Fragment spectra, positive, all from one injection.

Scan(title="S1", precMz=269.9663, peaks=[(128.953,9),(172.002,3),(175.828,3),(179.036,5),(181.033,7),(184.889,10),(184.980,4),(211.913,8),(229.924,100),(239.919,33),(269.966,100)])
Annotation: Likely inorganic or metal-containing ion. Observed at 0.4 min.

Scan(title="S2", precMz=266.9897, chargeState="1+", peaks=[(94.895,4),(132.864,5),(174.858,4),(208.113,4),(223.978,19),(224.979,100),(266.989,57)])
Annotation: Likely inorganic or metal-containing ion. Observed at 0.3 min.

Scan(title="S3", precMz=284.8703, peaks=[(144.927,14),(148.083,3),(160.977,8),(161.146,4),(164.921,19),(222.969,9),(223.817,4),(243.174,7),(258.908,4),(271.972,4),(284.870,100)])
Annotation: Likely inorganic or metal-containing ion. Observed at 0.5 min.

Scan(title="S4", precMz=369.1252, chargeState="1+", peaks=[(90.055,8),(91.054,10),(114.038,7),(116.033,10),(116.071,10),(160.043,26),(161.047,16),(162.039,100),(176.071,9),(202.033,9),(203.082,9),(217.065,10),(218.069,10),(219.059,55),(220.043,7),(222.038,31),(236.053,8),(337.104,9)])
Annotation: Fragments with one fitting formula: 116.071 C5H10NO2+, 91.054 C7H7+, 90.055 C3H8NO2+. No confident formula. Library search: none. Observed at 2.8 min.

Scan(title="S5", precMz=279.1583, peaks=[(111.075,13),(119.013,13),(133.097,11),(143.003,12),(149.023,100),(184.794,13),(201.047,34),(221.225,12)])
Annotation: C16H23O4+; most likely C16H22O4 as [M+H]+. No structure assigned. Class: Benzene and substituted derivatives. Observed at 0.1 min.
Chance of each structure for C16H22O4 [M+H]+: Dibutyl phthalate, CCCCOC(=O)c1ccccc1C(=O)OCCCC, p=0.30; something else, p=0.70
Peaks: 149.023: C8H5O3+

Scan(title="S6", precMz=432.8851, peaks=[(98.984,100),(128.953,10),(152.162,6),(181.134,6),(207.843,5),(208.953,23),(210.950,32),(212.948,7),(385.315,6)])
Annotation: Likely inorganic or metal-containing ion. Observed at 0.3 min.

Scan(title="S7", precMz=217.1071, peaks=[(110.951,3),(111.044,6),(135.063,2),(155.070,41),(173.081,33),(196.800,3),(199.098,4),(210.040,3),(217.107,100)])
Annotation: Best ion formula, uncertain: C10H17O5+. This spectrum alone may not be enough to confirm it. Observed at 0.4 min.
Chance of each structure: bis(2-hydroxyethyl) hexanedioate, O=C(CCCCC(=O)OCCO)OCCO as [M+H-H2O]+, p=0.09; Lactone G (AA-DEG), O=C1CCCCC(=O)OCCOCCO1 as [M+H]+, p=0.09; 6-[2-(2-hydroxyethoxy)ethoxy]-6-oxohexanoic acid, O=C(O)CCCCC(=O)OCCOCCO as [M+H-H2O]+, p=0.06; something else, p=0.76
Peaks: 111.044: C6H7O2+; 155.070: C8H11O3+ loss of C2H6O2; 173.081: C8H13O4+ loss of C2H4O; 217.107: precursor

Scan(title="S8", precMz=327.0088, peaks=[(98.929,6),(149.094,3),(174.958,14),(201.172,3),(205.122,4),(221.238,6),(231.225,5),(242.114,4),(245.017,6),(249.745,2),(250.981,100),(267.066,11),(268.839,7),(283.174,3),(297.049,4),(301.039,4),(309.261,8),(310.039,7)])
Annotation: Best ion formula, uncertain: C9H19Cl3O4P+. This scan alone may not settle the call. Some main peaks are unassigned, so the spectrum may be mixed. Observed at 0.7 min.

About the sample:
Source: Homo sapiens
Acquired on: LTQ Orbitrap Velos
Study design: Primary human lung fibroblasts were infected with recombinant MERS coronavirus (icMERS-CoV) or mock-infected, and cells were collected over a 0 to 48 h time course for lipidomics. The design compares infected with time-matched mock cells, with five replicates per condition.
Time: 36 h
Treatment: mock infection (no virus)
Material: primary lung fibroblasts
Method: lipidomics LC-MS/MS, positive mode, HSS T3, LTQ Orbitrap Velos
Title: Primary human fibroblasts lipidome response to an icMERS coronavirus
